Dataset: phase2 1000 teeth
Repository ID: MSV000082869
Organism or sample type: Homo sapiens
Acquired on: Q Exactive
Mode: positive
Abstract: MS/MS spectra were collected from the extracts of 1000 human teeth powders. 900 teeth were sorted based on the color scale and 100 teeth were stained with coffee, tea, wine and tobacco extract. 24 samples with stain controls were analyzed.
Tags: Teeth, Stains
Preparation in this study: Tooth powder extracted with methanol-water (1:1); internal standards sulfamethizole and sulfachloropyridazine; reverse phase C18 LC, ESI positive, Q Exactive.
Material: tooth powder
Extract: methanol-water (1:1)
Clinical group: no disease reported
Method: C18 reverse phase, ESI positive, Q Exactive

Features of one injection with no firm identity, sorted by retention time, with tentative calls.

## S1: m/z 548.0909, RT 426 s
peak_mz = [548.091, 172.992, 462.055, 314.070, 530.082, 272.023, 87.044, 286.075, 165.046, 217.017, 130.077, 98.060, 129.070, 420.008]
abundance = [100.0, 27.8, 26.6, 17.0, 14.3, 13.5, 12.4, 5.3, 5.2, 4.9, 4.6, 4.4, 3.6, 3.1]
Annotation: Mass differences fit H2O to 530.082. Small ions: 129.070 C10H9+, 98.060 C5H8NO+, 87.044 C4H7O2+. Ranked ion formulas (unconfirmed): C17H28NO15P2+ (score 0.16, explains 98%).

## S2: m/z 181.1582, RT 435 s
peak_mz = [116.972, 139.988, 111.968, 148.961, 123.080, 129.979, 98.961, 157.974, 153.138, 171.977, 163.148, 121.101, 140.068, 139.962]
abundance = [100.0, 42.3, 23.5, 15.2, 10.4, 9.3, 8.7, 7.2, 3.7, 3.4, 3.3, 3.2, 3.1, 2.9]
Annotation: The ion is C12H21O+. Much of the strong signal is not assigned to this ion.

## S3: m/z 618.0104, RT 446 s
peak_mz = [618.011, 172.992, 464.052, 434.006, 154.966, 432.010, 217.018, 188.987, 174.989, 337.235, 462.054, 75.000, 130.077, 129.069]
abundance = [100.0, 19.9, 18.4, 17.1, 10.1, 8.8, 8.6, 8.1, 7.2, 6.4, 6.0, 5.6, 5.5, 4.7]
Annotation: Small ions: 129.069 C10H9+.
